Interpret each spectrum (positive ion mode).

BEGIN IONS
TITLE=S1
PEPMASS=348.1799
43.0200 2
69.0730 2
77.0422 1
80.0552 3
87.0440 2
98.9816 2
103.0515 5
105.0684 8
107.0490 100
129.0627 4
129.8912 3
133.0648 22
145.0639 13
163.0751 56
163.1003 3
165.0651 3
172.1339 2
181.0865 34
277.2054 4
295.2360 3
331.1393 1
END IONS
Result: Ion C19H26NO5+, likely [M+NH4]+ of C19H22O5; structure open. Likely class: Benzene and substituted derivatives. Elutes at 4.6 min.
Annotated peaks: 181.0865 C10H13O3+ | 163.0751 C10H11O2+ | 133.0648 C9H9O+ | 107.0490 C7H7O+
Ranked candidates for C19H22O5 [M+NH4]+: OCC(O)COc1ccc(Cc2ccc(OCC3CO3)cc2)cc1: 0.59 | none of these: 0.41

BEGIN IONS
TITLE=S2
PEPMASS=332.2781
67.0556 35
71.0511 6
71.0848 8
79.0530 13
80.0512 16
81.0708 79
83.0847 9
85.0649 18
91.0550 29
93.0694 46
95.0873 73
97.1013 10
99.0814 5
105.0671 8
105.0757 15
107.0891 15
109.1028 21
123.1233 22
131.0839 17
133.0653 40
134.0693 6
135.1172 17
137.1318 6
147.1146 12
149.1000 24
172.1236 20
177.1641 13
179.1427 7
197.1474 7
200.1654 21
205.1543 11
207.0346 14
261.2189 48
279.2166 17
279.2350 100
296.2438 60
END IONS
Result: Ion formula probably C18H38NO4+. A better scan would help confirm this. Elutes at 5.0 min.

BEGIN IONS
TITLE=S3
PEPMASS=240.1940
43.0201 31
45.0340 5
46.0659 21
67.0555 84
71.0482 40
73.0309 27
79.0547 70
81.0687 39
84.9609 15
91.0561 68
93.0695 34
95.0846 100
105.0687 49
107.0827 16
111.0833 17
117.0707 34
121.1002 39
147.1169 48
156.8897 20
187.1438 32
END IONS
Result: Fragments with one fitting formula: 46.0659 C2H8N+, 45.0340 C2H5O+. Ranked ion formulas (unconfirmed): C14H26NO2+ (50% of fragment height). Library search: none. Elutes at 4.9 min.

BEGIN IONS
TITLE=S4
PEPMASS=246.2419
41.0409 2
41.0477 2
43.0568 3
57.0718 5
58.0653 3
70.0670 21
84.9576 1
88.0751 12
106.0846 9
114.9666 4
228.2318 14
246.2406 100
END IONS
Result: Neutral losses: H2O to 228.2318. Fragments with one fitting formula: 88.0751 C4H10NO+, 58.0653 C3H8N+. No formula scored well. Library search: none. Elutes at 4.9 min.

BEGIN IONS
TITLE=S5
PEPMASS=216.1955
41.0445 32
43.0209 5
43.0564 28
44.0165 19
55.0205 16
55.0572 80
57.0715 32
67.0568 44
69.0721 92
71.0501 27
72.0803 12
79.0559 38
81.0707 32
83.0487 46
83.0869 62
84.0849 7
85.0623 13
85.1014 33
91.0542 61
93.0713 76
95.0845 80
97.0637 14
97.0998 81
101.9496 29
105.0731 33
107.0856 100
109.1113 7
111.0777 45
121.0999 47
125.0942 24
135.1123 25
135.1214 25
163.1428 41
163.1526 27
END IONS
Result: Composition C12H26NO2+; not identified further. A better scan would help confirm this. Elutes at 4.5 min.

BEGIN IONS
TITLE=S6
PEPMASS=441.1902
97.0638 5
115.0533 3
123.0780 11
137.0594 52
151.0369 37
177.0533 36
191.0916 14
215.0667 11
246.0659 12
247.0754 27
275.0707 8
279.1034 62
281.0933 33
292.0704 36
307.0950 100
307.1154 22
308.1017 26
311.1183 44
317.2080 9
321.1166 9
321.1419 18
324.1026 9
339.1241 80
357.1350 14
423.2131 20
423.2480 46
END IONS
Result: Ion formula probably C25H29O7+. Elutes at 4.9 min.

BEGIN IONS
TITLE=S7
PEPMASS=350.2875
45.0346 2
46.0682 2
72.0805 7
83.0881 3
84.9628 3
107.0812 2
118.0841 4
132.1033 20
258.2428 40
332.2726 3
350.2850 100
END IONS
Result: Fragments with one fitting formula: 132.1033 C6H14NO2+, 72.0805 C4H10N+. Ranked ion formulas (unconfirmed): C18H40NO5+ (60% of fragment height). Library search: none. Elutes at 5.0 min.

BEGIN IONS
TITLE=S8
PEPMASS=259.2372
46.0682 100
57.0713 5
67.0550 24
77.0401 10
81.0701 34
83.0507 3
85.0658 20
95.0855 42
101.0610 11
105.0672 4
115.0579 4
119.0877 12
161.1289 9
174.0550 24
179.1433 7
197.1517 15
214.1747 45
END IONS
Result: Fragments with one fitting formula: 85.0658 C5H9O+. No formula scored well. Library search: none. Elutes at 4.6 min.

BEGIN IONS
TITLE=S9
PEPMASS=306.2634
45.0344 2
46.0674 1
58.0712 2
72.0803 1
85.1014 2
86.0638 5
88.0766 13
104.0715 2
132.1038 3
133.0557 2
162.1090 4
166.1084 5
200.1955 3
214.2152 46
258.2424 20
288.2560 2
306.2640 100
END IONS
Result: Fragments with one fitting formula: 88.0766 C4H10NO+, 85.1014 C6H13+. No formula scored well. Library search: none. Elutes at 5.0 min.

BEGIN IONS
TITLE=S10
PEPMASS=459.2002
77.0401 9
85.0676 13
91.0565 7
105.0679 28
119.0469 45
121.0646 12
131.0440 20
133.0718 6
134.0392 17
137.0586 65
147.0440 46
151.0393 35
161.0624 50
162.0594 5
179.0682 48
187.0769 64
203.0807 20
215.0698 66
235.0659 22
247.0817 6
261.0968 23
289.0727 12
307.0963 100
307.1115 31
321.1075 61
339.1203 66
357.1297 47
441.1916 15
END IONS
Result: Ion formula probably C25H31O8+. Another ion of the same compound would help confirm this. Some main peaks are unassigned, so the spectrum may be mixed. Elutes at 5.0 min.

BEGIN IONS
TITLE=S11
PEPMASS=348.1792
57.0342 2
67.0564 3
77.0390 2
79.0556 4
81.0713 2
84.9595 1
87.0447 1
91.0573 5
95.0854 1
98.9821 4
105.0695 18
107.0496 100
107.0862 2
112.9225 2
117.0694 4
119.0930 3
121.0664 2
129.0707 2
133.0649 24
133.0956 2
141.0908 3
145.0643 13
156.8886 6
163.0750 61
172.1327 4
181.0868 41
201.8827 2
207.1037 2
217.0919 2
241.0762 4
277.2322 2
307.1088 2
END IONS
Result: Ion C19H26NO5+, likely [M+NH4]+ of C19H22O5; structure open. Elutes at 4.5 min.
Annotated peaks: 181.0868 C10H13O3+ | 163.0750 C10H11O2+ | 145.0643 C10H9O+ | 133.0649 C9H9O+ | 107.0496 C7H7O+ | 105.0695 C8H9+ | 79.0556 C6H7+
Ranked candidates for C19H22O5 [M+NH4]+: OCC(O)COc1ccc(Cc2ccc(OCC3CO3)cc2)cc1: 0.59 | none of these: 0.41

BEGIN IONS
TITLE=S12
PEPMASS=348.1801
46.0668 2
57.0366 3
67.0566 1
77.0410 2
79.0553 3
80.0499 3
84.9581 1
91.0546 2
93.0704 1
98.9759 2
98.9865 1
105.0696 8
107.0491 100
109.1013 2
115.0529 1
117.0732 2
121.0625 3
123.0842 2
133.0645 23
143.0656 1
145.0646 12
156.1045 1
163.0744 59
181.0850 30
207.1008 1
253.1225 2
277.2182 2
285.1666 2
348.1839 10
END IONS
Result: Ion C19H26NO5+, likely [M+NH4]+ of C19H22O5; structure open. Likely class: Benzene and substituted derivatives. Elutes at 4.6 min.
Annotated peaks: 348.1839 precursor | 181.0850 C10H13O3+ | 145.0646 C10H9O+ | 133.0645 C9H9O+ | 107.0491 C7H7O+ | 105.0696 C8H9+
Ranked candidates for C19H22O5 [M+NH4]+: OCC(O)COc1ccc(Cc2ccc(OCC3CO3)cc2)cc1: 0.59 | none of these: 0.41

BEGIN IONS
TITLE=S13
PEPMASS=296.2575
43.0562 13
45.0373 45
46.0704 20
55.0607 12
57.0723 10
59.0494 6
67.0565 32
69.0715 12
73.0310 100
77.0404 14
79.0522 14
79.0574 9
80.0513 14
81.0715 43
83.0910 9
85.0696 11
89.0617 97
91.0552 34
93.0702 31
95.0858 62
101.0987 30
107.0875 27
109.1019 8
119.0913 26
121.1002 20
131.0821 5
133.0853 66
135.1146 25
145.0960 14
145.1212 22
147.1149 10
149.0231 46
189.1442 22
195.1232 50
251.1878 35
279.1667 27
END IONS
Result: Composition C18H34NO2+; not identified further. A better scan would help confirm this. Some main peaks are unassigned, so the spectrum may be mixed. Elutes at 4.9 min.

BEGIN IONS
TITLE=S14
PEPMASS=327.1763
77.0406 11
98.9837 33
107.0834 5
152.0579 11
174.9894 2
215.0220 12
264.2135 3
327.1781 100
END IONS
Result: Ion formula probably C15H28NaO6+. Another ion of the same compound would help confirm this. Elutes at 4.9 min.

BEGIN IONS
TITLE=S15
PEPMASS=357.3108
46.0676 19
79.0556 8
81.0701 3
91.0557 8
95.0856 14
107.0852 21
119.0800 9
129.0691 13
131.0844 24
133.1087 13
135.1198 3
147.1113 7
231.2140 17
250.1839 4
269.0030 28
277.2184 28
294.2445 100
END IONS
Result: Fragments with one fitting formula: 95.0856 C7H11+, 91.0557 C7H7+, 79.0556 C6H7+. Ranked ion formulas (unconfirmed): C20H41N2O3+ (44% of fragment height). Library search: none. Elutes at 5.0 min.

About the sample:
Source given for the study: unidentified soil organisms
MS platform: TripleTOF 5600
This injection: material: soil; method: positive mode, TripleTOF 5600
Title: Nitrogen deposition soil samples
